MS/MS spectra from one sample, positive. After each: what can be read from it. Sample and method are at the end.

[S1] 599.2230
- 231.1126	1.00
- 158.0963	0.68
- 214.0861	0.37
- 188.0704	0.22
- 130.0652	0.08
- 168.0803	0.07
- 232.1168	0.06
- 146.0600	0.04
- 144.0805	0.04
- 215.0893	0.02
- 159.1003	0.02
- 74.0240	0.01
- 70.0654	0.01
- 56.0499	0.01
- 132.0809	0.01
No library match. No formula scored well. Small ions: 158.0963 C11H12N+, 130.0652 C9H8N+. RT = 1.8 min

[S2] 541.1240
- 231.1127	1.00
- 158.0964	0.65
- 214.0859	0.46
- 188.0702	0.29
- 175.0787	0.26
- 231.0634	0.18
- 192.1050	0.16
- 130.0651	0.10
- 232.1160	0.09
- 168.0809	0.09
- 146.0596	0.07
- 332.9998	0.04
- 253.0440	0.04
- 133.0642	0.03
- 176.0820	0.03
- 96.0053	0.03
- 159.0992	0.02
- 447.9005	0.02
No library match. No formula scored well. Small ions: 158.0964 C11H12N+, 130.0651 C9H8N+. RT = 1.8 min

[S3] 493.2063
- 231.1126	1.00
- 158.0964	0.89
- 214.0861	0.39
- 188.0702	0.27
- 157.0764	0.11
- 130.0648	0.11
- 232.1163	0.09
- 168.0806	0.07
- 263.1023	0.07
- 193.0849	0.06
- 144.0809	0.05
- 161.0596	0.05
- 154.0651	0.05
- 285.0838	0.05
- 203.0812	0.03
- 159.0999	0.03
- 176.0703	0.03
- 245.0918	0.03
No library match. No formula scored well. Small ions: 158.0964 C11H12N+, 157.0764 C10H9N2+, 144.0809 C10H10N+, 130.0648 C9H8N+. RT = 1.9 min

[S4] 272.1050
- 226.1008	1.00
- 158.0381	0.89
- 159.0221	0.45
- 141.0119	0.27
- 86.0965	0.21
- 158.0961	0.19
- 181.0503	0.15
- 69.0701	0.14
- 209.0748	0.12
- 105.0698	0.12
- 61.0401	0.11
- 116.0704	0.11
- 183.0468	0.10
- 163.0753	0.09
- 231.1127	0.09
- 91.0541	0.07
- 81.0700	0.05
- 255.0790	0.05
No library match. Formula candidates: C11H18N3O3S+ (86% of fragment height). Top candidate: [M+H]+ of C11H17N3O3S. If C11H18N3O3S+: peaks explained: 255.0790 C11H15N2O3S+, 226.1008 C10H16N3OS+, 209.0748 C10H13N2OS+, 183.0468 C9H11O2S+, 163.0753 C10H11O2+, 159.0221 C5H7N2O2S+, 158.0381 C5H8N3OS+, 141.0119 C5H5N2OS+, 116.0704 C5H10NO2+, 105.0698 C8H9+, 91.0541 C7H7+, 86.0965 C5H12N+, 81.0700 C6H9+, 69.0701 C5H9+. Losses from the precursor: CH2O2 to 226.1008. RT = 1.9 min

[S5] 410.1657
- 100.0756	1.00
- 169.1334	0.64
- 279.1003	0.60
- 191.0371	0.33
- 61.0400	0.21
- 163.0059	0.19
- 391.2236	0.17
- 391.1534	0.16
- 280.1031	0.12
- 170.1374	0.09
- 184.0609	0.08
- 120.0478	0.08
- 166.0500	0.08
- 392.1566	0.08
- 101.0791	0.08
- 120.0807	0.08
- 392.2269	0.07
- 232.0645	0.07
Composition C16H28NO11+; not identified further. A better scan would help confirm this. Much of the strong signal is not assigned to this ion. RT = 2.0 min

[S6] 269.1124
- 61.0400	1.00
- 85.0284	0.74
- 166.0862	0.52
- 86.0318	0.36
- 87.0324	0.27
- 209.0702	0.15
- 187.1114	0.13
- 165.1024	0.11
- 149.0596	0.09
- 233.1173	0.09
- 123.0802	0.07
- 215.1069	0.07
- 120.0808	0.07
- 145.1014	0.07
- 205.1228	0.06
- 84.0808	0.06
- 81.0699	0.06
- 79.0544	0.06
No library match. No formula scored well. Small ions: 165.1024 C9H13N2O+, 123.0802 C8H11O+, 120.0808 C8H10N+, 85.0284 C4H5O2+, 84.0808 C5H10N+, 81.0699 C6H9+, 79.0544 C6H7+. RT = 2.0 min

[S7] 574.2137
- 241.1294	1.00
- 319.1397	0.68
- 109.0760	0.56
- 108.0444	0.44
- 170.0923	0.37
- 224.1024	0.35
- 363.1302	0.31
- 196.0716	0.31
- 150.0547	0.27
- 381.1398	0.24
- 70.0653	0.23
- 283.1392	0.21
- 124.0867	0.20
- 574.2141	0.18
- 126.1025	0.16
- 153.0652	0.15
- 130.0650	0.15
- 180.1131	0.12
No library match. Formula candidates: C26H32N5O10+ (100% of fragment height). Small ions: 170.0923 C7H12N3O2+, 130.0650 C9H8N+, 126.1025 C6H12N3+, 124.0867 C6H10N3+, 109.0760 C6H9N2+, 108.0444 C6H6NO+, 70.0653 C4H8N+. Possible markers: 70.0653 (proline immonium). RT = 2.0 min

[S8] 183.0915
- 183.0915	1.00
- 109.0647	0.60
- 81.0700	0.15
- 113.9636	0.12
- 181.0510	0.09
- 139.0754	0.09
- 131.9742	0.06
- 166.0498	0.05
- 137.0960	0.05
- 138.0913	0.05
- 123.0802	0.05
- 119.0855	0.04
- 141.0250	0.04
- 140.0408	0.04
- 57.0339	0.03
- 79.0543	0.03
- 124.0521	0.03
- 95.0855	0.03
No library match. No formula scored well. Small ions: 119.0855 C9H11+. RT = 2.2 min

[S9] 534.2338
- 130.0650	1.00 C9H8N+
- 231.1127	0.41 C13H15N2O2+
- 158.0964	0.35 C11H12N+
- 304.1284	0.27 C15H18N3O4+
- 147.0763	0.20 C5H11N2O3+
- 129.0658	0.20 C5H9N2O2+
- 214.0861	0.19 C13H12NO2+
- 158.0600	0.17 C10H8NO+
- 188.0704	0.15 C11H10NO2+
- 175.0866	0.07 C10H11N2O+
- 241.0968	0.07 C14H13N2O2+
- 287.1015	0.06
- 286.1177	0.05 C15H16N3O3+
- 168.0807	0.05 C12H10N+
- 232.1158	0.04
- 131.0686	0.04
- 84.0444	0.03
- 305.1310	0.03
Likely formula C28H31N5O6 ([M+H]+, ion C28H32N5O6+). RT = 2.2 min

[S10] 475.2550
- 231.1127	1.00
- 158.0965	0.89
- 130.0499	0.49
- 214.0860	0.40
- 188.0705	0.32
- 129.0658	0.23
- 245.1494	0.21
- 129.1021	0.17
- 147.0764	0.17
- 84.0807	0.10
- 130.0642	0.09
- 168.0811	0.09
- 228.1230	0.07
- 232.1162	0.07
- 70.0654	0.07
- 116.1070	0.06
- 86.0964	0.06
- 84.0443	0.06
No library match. Formula candidates: C24H35N4O6+ (96% of fragment height). Small ions: 158.0965 C11H12N+, 147.0764 C5H11N2O3+, 130.0499 C5H8NO3+, 129.1021 C6H13N2O+, 129.0658 C5H9N2O2+, 116.1070 C6H14NO+, 86.0964 C5H12N+, 84.0807 C5H10N+, 84.0443 C4H6NO+, 70.0654 C4H8N+. RT = 2.2 min

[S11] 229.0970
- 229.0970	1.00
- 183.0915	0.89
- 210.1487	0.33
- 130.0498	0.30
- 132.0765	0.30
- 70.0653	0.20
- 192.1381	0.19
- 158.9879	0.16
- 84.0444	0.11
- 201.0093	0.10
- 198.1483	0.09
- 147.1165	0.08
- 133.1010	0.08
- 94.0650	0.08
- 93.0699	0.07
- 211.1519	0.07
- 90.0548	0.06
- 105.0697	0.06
Likely formula C13H12N2O2 ([M+H]+, ion C13H13N2O2+). RT = 2.3 min

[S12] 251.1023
- 177.0545	1.00 C10H9O3+ loss of C2H6N2O
- 146.0599	0.53 C9H8NO+
- 114.0661	0.51
- 145.0284	0.32 C9H5O2+
- 94.0651	0.31 C6H8N+
- 174.0549	0.28 C10H8NO2+ loss of C2H7NO2
- 136.0757	0.28 C8H10NO+
- 120.0807	0.26 C8H10N+
- 206.0809	0.25 C11H12NO3+ loss of CH3NO
- 148.1119	0.23 C10H14N+
- 88.0392	0.22 C3H6NO2+
- 137.0598	0.19 C8H9O2+
- 233.1186	0.18
- 158.0446	0.17 C6H8NO4+ loss of C6H7N
- 133.1012	0.14 C10H13+
- 187.1116	0.13
- 182.0814	0.13 C9H12NO3+ loss of C3H3NO
- 237.0872	0.12 C11H13N2O4+ loss of CH2
Likely formula C12H14N2O4 ([M+H]+, ion C12H15N2O4+). RT = 2.5 min

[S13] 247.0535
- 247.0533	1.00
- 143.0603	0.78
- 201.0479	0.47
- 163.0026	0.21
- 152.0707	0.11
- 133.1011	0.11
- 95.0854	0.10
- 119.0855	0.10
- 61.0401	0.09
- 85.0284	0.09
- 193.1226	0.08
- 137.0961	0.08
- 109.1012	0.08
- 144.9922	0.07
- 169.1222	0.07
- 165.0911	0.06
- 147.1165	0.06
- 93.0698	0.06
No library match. Formula candidates: C12H11N2O2S+ (57% of fragment height). If C12H11N2O2S+: peaks explained: 201.0479 C11H9N2S+, 143.0603 C9H7N2+, 119.0855 C9H11+, 85.0284 C4H5O2+. Losses from the precursor: CH2O2 to 201.0479. RT = 2.5 min

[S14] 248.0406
- 205.9940	1.00 C6H8NO3S2+ loss of C3H6
- 100.0215	0.54 C4H6NS+
- 187.9834	0.52 C6H6NO2S2+ loss of C3H8O
- 202.0861	0.46
- 159.9886	0.46 C5H6NOS2+ loss of C4H8O2
- 120.0808	0.32 C8H10N+
- 144.0113	0.30 C5H6NO2S+
- 133.1011	0.19
- 188.0704	0.11
- 91.0542	0.10 C7H7+
- 157.0495	0.10
- 189.9989	0.08 C6H8NO2S2+ loss of C3H6O
- 83.0857	0.08 C6H11+
- 184.0756	0.08
- 103.0542	0.07 C8H7+
- 131.0495	0.06 C9H7O+
- 151.1119	0.06
- 107.0855	0.06 C8H11+
Tentative composition C9H14NO3S2+. RT = 2.7 min

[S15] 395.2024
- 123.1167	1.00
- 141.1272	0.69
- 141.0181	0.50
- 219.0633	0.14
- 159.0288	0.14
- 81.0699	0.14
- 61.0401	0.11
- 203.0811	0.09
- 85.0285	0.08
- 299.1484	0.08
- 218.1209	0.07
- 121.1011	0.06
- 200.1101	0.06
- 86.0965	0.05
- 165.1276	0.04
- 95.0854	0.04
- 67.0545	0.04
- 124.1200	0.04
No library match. No formula scored well. Small ions: 159.0288 C6H7O5+, 141.1272 C9H17O+, 141.0181 C6H5O4+, 123.1167 C9H15+, 121.1011 C9H13+, 86.0965 C5H12N+, 85.0285 C4H5O2+, 81.0699 C6H9+. RT = 2.7 min

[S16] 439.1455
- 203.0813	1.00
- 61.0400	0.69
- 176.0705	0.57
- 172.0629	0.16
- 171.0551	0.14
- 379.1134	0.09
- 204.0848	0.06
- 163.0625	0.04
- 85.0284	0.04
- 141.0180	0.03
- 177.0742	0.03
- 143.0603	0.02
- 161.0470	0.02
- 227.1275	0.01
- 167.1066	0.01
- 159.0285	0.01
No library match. Formula candidates: C18H23N4O9+ (100% of fragment height). Top candidate: [M+H]+ of C18H22N4O9. If C18H23N4O9+: fragment formulas: 379.1134 C17H19N2O8+, 203.0813 C11H11N2O2+, 176.0705 C10H10NO2+, 171.0551 C10H7N2O+. RT = 2.8 min

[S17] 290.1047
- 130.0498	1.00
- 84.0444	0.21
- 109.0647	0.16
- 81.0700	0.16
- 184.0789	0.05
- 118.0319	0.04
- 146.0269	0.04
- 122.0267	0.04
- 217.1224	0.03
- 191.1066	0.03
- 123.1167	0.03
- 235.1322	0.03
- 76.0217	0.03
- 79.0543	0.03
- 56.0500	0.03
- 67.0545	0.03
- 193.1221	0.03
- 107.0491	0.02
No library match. Formula candidates: C12H20NO5S+ (93% of fragment height). Top candidate: [M+H]+ of C12H19NO5S. If C12H20NO5S+: fragment formulas: 184.0789 C9H14NOS+, 146.0269 C5H8NO2S+, 130.0498 C5H8NO3+, 118.0319 C4H8NOS+, 109.0647 C7H9O+, 84.0444 C4H6NO+, 81.0700 C6H9+. RT = 3.0 min

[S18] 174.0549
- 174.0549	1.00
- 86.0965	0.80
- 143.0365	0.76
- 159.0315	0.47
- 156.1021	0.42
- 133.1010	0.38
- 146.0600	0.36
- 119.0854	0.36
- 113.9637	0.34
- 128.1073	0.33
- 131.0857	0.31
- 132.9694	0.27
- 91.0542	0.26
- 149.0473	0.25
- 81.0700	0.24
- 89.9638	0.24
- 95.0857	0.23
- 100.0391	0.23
Composition C10H8NO2+; not identified further. Much of the strong signal is not assigned to this ion. RT = 3.3 min

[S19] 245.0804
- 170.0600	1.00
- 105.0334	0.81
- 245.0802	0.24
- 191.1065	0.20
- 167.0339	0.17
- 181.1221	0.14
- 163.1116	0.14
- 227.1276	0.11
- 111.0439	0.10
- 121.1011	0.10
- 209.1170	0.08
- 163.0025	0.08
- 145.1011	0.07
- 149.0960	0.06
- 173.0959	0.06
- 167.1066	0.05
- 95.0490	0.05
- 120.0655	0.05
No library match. No formula scored well. Losses from the precursor: C6H6 to 167.0339. Small ions: 149.0960 C10H13O+, 111.0439 C6H7O2+, 95.0490 C6H7O+. RT = 3.5 min

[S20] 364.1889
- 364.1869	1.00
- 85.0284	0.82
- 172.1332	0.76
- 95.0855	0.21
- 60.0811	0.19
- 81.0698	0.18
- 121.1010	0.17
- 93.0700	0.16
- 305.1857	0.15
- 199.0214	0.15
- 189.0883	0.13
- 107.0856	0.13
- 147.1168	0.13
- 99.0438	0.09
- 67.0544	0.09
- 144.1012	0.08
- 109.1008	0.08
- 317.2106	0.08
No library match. Formula candidates: C23H26NO3+ (79% of fragment height). Small ions: 172.1332 C9H18NO2+, 147.1168 C11H15+, 121.1010 C9H13+, 109.1008 C8H13+, 107.0856 C8H11+, 99.0438 C5H7O2+, 95.0855 C7H11+, 93.0700 C7H9+, 85.0284 C4H5O2+, 81.0698 C6H9+, 67.0544 C5H7+, 60.0811 C3H10N+. Possible markers: 85.0284 (the acylcarnitine marker). RT = 3.8 min

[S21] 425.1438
- 207.1014	1.00 C12H15O3+
- 165.0545	0.46 C9H9O3+
- 231.1387	0.30 C15H19O2+
- 249.1447	0.27
- 135.1167	0.25 C10H15+
- 249.1111	0.23 C14H17O4+
- 167.1429	0.22 C11H19O+
- 231.1592	0.22
- 85.0286	0.20 C4H5O2+
- 149.1322	0.20 C11H17+
- 300.1560	0.19
- 195.1386	0.18 C12H19O2+
- 153.1273	0.18 C10H17O+
- 114.0662	0.18
- 193.0494	0.16 C10H9O4+
- 248.1636	0.16
- 141.0179	0.15 C6H5O4+
- 81.0699	0.15 C6H9+
Tentative composition C20H25O10+. RT = 3.8 min

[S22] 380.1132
- 300.1562	1.00 C16H23NNaO3+ loss of SO3
- 141.0178	0.19 C6H5O4+
- 85.0285	0.16 C4H5O2+
- 121.0646	0.13 C8H9O+
- 114.0663	0.12
- 149.0235	0.11 C8H5O3+
- 61.0400	0.10
- 159.0288	0.10 C6H7O5+
- 69.0702	0.09 C5H9+
- 81.0698	0.09 C6H9+
- 301.1587	0.09
- 123.1171	0.07 C9H15+
- 95.0856	0.07 C7H11+
- 141.1274	0.07 C9H17O+
- 159.1170	0.06 C12H15+
- 133.1012	0.06 C10H13+
- 147.1173	0.06 C11H15+
- 119.0856	0.05 C9H11+
Likely formula C16H23NO6S ([M+Na]+, ion C16H23NNaO6S+). This ion alone may not settle the call. RT = 3.8 min

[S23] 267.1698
- 85.0285	1.00 C4H5O2+
- 183.1015	0.45 C10H15O3+ loss of C4H8N2
- 165.0910	0.19 C10H13O2+
- 162.1276	0.11 C11H16N+
- 267.1703	0.08 precursor
- 225.1595	0.04
- 249.1852	0.03
- 184.1047	0.03
- 81.0699	0.03
- 95.0855	0.02
- 69.0701	0.02
- 93.0697	0.02
- 86.0318	0.02
- 119.0854	0.02
- 249.1485	0.02
- 231.1382	0.02
- 107.0856	0.02
- 203.1424	0.02
Likely formula C14H22N2O3 ([M+H]+, ion C14H23N2O3+). RT = 4.0 min

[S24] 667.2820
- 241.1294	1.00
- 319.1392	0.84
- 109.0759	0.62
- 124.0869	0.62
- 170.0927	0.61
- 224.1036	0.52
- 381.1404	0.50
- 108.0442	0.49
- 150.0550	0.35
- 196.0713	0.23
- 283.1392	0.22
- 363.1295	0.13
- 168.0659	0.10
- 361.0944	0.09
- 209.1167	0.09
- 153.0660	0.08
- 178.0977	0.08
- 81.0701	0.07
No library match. Formula candidates: C30H43N4O13+ (98% of fragment height). Small ions: 168.0659 C8H10NO3+, 153.0660 C7H9N2O2+, 124.0869 C6H10N3+, 109.0759 C6H9N2+, 108.0442 C6H6NO+, 81.0701 C6H9+. RT = 4.0 min

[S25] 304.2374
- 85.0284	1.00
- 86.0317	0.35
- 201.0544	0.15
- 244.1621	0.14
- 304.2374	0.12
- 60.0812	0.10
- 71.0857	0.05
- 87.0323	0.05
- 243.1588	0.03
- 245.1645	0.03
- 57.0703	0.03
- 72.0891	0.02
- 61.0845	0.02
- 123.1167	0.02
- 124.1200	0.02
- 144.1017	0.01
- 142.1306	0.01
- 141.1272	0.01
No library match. No formula scored well. Small ions: 85.0284 C4H5O2+, 71.0857 C5H11+, 60.0812 C3H10N+. Possible markers: 85.0284 (the acylcarnitine marker). RT = 4.1 min

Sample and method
Sample origin: Homo sapiens
MS platform: Q Exactive
Method: C18 RP-UHPLC, positive mode, Q Exactive
Material: urine
Dataset: IIN - Seed Urine Data
